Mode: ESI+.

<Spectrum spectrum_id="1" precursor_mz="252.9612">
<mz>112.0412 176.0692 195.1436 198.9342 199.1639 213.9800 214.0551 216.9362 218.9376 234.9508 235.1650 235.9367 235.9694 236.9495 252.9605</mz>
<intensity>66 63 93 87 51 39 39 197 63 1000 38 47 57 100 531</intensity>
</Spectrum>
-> Likely inorganic or metal-containing ion. This scan alone may not settle the call. Retention time: 0.8 min.

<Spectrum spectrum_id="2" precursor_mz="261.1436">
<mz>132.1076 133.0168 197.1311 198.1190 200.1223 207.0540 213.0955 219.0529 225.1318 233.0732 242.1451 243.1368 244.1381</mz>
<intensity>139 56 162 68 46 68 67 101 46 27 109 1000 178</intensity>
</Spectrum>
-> [M+H]+ of C11H20N2O5; a weak lead is gamma-Glutamylleucine, CC(C)CC(NC(=O)CCC(N)C(=O)O)C(=O)O or something close to it. This scan alone may not settle the call. Retention time: 0.8 min.
Possible structures for C11H20N2O5 [M+H]+ (probability): 0.38 gamma-Glutamylleucine, CC(C)CC(NC(=O)CCC(N)C(=O)O)C(=O)O; 0.62 none of these

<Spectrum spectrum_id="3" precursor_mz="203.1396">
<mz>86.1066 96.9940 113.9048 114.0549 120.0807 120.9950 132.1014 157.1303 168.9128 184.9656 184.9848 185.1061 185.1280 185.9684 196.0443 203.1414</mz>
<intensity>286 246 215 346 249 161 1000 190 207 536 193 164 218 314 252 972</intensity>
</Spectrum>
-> Losses from the precursor: H2O to 185.1280. Likely formula C9H18N2O3 ([M+H]+, ion C9H19N2O3+). Retention time: 0.9 min.

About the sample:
Sample origin: Homo sapiens
MS platform: maXis
Material: facial skin swab
Clinical group: healthy
Method: C18 reverse phase, ESI positive, maXis
Extract: ethanol-water 1:1
Study: Shiseido skin samples
